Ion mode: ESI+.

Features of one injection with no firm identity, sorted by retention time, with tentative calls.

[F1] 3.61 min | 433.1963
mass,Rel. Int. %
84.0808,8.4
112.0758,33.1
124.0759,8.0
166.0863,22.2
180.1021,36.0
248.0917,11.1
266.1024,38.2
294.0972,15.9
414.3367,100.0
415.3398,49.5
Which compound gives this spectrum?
Fragments with one fitting formula: 124.0759 C7H10NO+, 112.0758 C6H10NO+, 84.0808 C5H10N+.

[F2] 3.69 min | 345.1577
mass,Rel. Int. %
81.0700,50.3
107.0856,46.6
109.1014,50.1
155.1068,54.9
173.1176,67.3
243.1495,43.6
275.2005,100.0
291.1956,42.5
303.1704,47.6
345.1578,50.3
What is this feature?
Fragments with one fitting formula: 173.1176 C9H17O3+, 155.1068 C9H15O2+, 109.1014 C8H13+, 107.0856 C8H11+, 81.0700 C6H9+.

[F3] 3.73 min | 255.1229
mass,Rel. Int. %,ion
86.0965,3.1,
95.0856,3.8,
137.0964,3.9,
167.0704,100.0,C9H11O3+ (C4H8O2 lost)
168.0738,12.1,
177.0549,9.0,C10H9O3+ (C3H10O2 lost)
209.0812,10.3,C11H13O4+ (C2H6O lost)
Annotation?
Tentatively CCOC(=O)CCc1cc(OC)c(O)c(OC)c1 (C13H18O5, [M+H]+). (p = 0.67).
Possible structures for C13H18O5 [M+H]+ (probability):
- CCOC(=O)CCc1cc(OC)c(O)c(OC)c1 (67%)
- something else (33%)

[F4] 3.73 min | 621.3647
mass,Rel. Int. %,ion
126.0914,8.5,C7H12NO+
166.0865,10.6,C9H12NO2+
180.1022,24.0,C10H14NO2+
182.0816,11.6,C9H12NO3+
326.7199,6.1,
371.1968,42.1,C21H27N2O4+
372.2042,100.0,C21H28N2O4+•
373.2098,22.0,
498.2961,7.9,C28H40N3O5+
621.3656,7.4,precursor
Which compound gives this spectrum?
C35H49N4O6+; most likely C35H48N4O6 as [M+H]+. No structure assigned. (p = 0.76).
Possible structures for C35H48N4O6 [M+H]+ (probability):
- CCC1=C(C)C(Cc2[nH]c(C=C3N=C(CC4NC(=O)C(C)C4CC)C(C)=C3CCC(=O)OC)c(CCC(=O)OC)c2C)NC1=O (in silico) (18%)
- something else (82%)

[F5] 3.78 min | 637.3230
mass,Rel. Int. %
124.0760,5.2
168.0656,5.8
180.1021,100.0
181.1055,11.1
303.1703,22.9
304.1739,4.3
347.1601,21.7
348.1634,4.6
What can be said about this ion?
Candidate ion formulas, none certain: C34H45N4O8+ (100% of fragment height). Fragments with one fitting formula: 168.0656 C8H10NO3+, 124.0760 C7H10NO+.

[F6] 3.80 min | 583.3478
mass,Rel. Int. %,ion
67.0546,27.5,C5H7+
81.0700,55.8,C6H9+
95.0855,72.2,C7H11+
109.1013,63.4,C8H13+
123.1170,20.5,C9H15+
133.1015,19.7,C10H13+
233.1900,26.4,C16H25O+
237.1850,19.8,C15H25O2+
251.2005,100.0,C16H27O2+
269.2111,61.0,C16H29O3+
Annotation?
Best ion formula, uncertain: C31H51O10+. (p = 0.74)

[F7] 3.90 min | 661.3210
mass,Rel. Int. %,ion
148.0735,23.7,C7H11NNaO+
180.1019,30.2,C10H14NO2+
202.0843,95.0,C10H13NNaO2+
315.1678,60.5,
316.1722,12.1,
327.1680,19.1,C17H24N2NaO3+
357.1423,100.0,C17H22N2NaO5+
357.1632,11.3,
358.1461,10.4,
369.1423,11.9,C18H22N2NaO5+
What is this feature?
C34H46N4NaO8+; most likely C34H46N4O8 as [M+Na]+. No structure assigned. Likely class: Tetrapyrroles and derivatives. (p = 0.76)

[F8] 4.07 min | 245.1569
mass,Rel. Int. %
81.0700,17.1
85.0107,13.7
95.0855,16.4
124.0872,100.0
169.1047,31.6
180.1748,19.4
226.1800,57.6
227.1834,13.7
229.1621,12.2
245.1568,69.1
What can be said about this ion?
Fragments with one fitting formula: 95.0855 C7H11+, 81.0700 C6H9+.

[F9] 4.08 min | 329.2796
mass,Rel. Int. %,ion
81.0700,26.7,C6H9+
84.0808,65.1,C5H10N+
95.0856,36.0,C7H11+
121.1014,41.2,C9H13+
129.1024,51.3,C6H13N2O+
130.0865,28.0,C6H12NO2+
151.1119,25.2,C10H15O+
277.2161,100.0,
295.2267,98.8,
329.2798,34.3,precursor
Best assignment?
Best ion formula, uncertain: C18H37N2O3+. Likely class: Carboxylic acids and derivatives. A better scan would help confirm this. (p = 0.88).
Possible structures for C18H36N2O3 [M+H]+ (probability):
- Lys-C12:0, CCCCCCCCCCCC(=O)NC(CCCCN)C(=O)O (23%)
- Lauroyl Lysine, CCCCCCCCCCCC(=O)NCCCCC(N)C(=O)O (4%)
- something else (73%)

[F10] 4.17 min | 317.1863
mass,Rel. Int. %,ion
67.0546,7.0,C5H7+
91.8888,8.5,
95.0855,15.1,C7H11+
162.0912,10.4,C10H12NO+
180.1020,13.7,C10H14NO2+
192.1019,7.5,C11H14NO2+
194.1181,18.7,C11H16NO2+
257.1645,85.4,C16H21N2O+ (C2H4O2 lost)
258.1680,18.5,
317.1857,100.0,precursor
Identity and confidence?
Best ion formula, uncertain: C18H25N2O3+. (p = 0.55)

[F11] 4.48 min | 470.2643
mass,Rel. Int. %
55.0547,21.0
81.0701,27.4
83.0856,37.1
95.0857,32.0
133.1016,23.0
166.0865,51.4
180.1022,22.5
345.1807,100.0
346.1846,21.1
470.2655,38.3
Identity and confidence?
Candidate ion formulas, none certain: C26H36N3O5+ (91% of fragment height). Fragments with one fitting formula: 133.1016 C10H13+, 95.0857 C7H11+, 83.0856 C6H11+, 81.0701 C6H9+, 55.0547 C4H7+.

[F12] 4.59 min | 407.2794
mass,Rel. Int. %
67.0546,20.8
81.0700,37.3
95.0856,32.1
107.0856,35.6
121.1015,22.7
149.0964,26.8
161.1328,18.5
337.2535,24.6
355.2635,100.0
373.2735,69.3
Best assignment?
Fragments with one fitting formula: 161.1328 C12H17+, 149.0964 C10H13O+, 121.1015 C9H13+, 107.0856 C8H11+, 95.0856 C7H11+, 81.0700 C6H9+, 67.0546 C5H7+.

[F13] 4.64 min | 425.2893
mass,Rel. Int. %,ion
59.0496,100.0,C3H7O+
81.0701,38.5,C6H9+
95.0855,30.8,C7H11+
99.0806,23.6,C6H11O+
107.0856,17.6,C8H11+
109.1012,21.6,C8H13+
133.1015,17.8,C10H13+
149.0964,43.2,C10H13O+
355.2630,41.5,
373.2738,20.2,
What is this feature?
Best ion formula, uncertain: C24H41O6+. (p = 0.85)

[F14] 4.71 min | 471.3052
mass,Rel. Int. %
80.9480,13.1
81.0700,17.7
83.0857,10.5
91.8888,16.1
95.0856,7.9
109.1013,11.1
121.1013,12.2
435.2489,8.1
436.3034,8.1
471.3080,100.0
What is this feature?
Fragments with one fitting formula: 121.1013 C9H13+, 109.1013 C8H13+, 95.0856 C7H11+, 83.0857 C6H11+, 81.0700 C6H9+.

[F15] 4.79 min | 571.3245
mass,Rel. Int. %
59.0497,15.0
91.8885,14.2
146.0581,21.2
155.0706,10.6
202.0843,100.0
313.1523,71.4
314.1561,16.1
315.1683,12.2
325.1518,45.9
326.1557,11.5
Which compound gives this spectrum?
Fragments with one fitting formula: 155.0706 C8H11O3+, 59.0497 C3H7O+.

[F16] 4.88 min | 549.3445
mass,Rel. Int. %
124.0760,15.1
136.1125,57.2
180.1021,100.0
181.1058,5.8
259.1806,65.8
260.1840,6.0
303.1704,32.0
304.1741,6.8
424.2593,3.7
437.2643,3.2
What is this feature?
Fragments with one fitting formula: 136.1125 C9H14N+, 124.0760 C7H10NO+.

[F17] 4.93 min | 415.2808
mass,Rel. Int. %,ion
81.0700,1.9,C6H9+
107.0858,2.6,C8H11+
119.0858,43.7,C9H11+
120.0892,4.1,
135.0810,2.2,C9H11O+
135.1172,2.6,C10H15+
149.0961,2.1,C10H13O+
215.1797,2.0,C16H23+
357.2791,5.3,C24H37O2+ (H3NaO2 lost)
415.2820,100.0,precursor
Best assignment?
Tentatively Deoxycholic acid, CC(CCC(=O)O)C1CCC2C3CCC4CC(O)CCC4(C)C3CC(O)C12C (C24H40O4, [M+Na]+). (p = 0.64).
Possible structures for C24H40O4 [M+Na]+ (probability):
- Deoxycholic acid, CC(CCC(=O)O)C1CCC2C3CCC4CC(O)CCC4(C)C3CC(O)C12C (64%)
- something else (36%)

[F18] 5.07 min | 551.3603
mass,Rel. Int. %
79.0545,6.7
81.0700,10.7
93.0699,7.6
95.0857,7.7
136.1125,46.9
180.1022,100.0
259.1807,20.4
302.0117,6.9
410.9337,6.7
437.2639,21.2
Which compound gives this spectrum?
Fragments with one fitting formula: 136.1125 C9H14N+, 95.0857 C7H11+, 93.0699 C7H9+, 81.0700 C6H9+, 79.0545 C6H7+.

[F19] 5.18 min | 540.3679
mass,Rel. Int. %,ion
81.0700,18.5,C6H9+
120.0811,77.2,C8H10N+
136.0761,49.0,C8H10NO+
149.1327,14.0,C11H17+
165.0547,45.9,C9H9O3+
166.0865,100.0,C9H12NO2+
182.0815,70.9,C9H12NO3+
215.1795,14.0,C16H23+
321.2577,15.2,C24H33+
339.2697,13.8,C24H35O+
Which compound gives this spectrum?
Tentatively tyrosinolithocholic acid, CC(CCC(=O)NC(Cc1ccc(O)cc1)C(=O)O)C1CCC2C3CCC4CC(O)CCC4(C)C3CCC12C or a related isomer (C33H49NO5, [M+H]+). (p = 0.52).
Possible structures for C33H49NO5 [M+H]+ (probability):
- tyrosinolithocholic acid, CC(CCC(=O)NC(Cc1ccc(O)cc1)C(=O)O)C1CCC2C3CCC4CC(O)CCC4(C)C3CCC12C (32%)
- CC(CCC(=O)NC(Cc1ccc(O)cc1)C(=O)O)C1CCC2C3C(O)CC4CCCCC4(C)C3CCC12C (in silico) (4%)
- something else (64%)

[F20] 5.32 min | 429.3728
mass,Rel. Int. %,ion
90.9767,22.9,
95.0856,6.2,C7H11+
149.0964,100.0,C10H13O+
150.0996,12.1,
158.9643,13.7,
175.1123,11.4,C12H15O+
189.1278,73.3,C13H17O+
190.1313,11.6,
203.1433,8.9,C14H19O+
226.9516,16.2,
What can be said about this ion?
The ion is C29H49O2+. A better scan would help confirm this. (p = 0.96).
Possible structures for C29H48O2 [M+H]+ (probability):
- CC(C)=CCCC(C)CCCC(C)CCCC1(C)CCc2c(C)c(O)c(C)c(C)c2O1 (9%)
- Cc1cc(C)c2c(c1C)OC(C)(CCCC(C)CCCC(C)CCCC1(C)CO1)CC2 (in silico) (5%)
- Cc1cc(C)c2c(c1C)OC(C)(CCCC(C)CCCC(C)CCCC(C)C=O)CC2 (in silico) (3%)
- something else (83%)

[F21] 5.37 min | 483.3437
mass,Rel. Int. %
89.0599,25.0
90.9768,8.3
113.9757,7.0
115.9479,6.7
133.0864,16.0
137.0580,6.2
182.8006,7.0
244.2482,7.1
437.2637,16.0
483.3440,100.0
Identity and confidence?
Fragments with one fitting formula: 133.0864 C6H13O3+, 89.0599 C4H9O2+.

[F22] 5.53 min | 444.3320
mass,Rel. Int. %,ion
81.0701,15.8,C6H9+
89.0600,15.7,
90.9769,14.7,
91.8880,13.1,
95.0858,25.5,C7H11+
121.0652,13.8,C8H9O+
133.0865,16.6,
165.0912,100.0,C10H13O2+
166.0948,20.1,
315.1809,22.6,C16H27O6+
Annotation?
Best ion formula, uncertain: C24H46NO6+. (p = 0.90)

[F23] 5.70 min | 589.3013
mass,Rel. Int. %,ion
91.8899,7.1,
124.0758,5.2,C7H10NO+
180.1022,91.9,C10H14NO2+
271.1442,7.3,C16H19N2O2+
293.2127,4.3,
299.1392,100.0,C17H19N2O3+
300.1425,19.7,
301.1549,17.8,C17H21N2O3+
303.1703,29.6,C17H23N2O3+
304.1738,6.8,
Identity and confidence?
Tentatively C=CC1=C(C)C(Cc2[nH]c(Cc3[nH]c(C=C4NC(=O)C(C)=C4CC)c(C)c3CCC(=O)O)c(CCC(=O)O)c2C)NC1=O or a related isomer (C33H40N4O6, [M+H]+). (p = 0.51)

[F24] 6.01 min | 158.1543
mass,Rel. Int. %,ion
70.0655,12.3,C4H8N+ (C5H12O lost)
72.0810,27.8,C4H10N+ (C5H10O lost)
86.0965,23.6,C5H12N+ (C4H8O lost)
90.9767,66.8,
95.0856,11.8,C7H11+ (C2H9NO lost)
98.0965,22.1,C6H12N+ (C3H8O lost)
102.0914,24.5,C5H12NO+ (C4H8 lost)
112.1123,24.4,C7H14N+ (C2H6O lost)
128.9510,13.4,
158.1541,100.0,precursor
What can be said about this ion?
C9H20NO+; most likely C9H19NO as [M+H]+. No structure assigned. (p = 0.84).
Possible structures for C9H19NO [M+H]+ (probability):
- N-(2-methylpropyl)pentanamide, CCCCC(=O)NCC(C)C (11%)
- 3-methyl-N-(2-methylpropyl)butanamide, CC(C)CNC(=O)CC(C)C (8%)
- N,N-dibutylformamide, CCCCN(C=O)CCCC (4%)
- something else (77%)

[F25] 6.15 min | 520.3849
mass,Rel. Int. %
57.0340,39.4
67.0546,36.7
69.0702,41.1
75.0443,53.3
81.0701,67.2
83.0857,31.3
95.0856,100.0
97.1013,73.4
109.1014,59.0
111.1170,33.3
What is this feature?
Candidate ion formulas, none certain: C27H54NO8+ (100% of fragment height). If C27H54NO8+: fragment formulas: 111.1170 C8H15+, 109.1014 C8H13+, 97.1013 C7H13+, 95.0856 C7H11+, 83.0857 C6H11+, 81.0701 C6H9+, 75.0443 C3H7O2+, 69.0702 C5H9+, 67.0546 C5H7+, 57.0340 C3H5O+.

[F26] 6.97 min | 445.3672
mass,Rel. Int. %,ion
55.0547,8.6,C4H7+
69.0702,17.0,C5H9+
83.0857,9.4,C6H11+
90.9767,10.6,
163.1116,9.1,C11H15O+
165.0912,100.0,C10H13O2+
166.0943,9.6,
177.0914,7.8,C11H13O2+
191.1069,9.4,C12H15O2+
205.1225,9.2,C13H17O2+
Annotation?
C29H49O3+; most likely C29H48O3 as [M+H]+. No structure assigned. (p = 0.72).
Possible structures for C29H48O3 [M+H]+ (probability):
- Cc1c(C)c2c(c(C)c1O)CC(=O)C(C)(CCCC(C)CCCC(C)CCCC(C)C)O2 (13%)
- Cc1c(C)c2c(c(C)c1O)CCC(C)(CCCC(C)CCCC(C)CCCC1(C)CO1)O2 (in silico) (3%)
- something else (84%)

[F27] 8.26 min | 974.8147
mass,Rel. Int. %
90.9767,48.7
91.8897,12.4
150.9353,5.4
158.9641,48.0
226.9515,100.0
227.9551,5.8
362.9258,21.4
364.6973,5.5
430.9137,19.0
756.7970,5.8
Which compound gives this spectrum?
Reads as salt cluster ion (C14H10O24F6Na13+). (p = 0.88)

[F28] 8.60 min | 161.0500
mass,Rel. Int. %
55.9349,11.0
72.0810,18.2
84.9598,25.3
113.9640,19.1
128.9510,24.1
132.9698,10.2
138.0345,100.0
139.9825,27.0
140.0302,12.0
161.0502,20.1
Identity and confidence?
Not annotated.

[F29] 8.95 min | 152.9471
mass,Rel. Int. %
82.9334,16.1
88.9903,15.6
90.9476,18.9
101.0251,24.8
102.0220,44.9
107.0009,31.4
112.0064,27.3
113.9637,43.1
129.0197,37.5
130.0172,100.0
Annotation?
Unassigned.
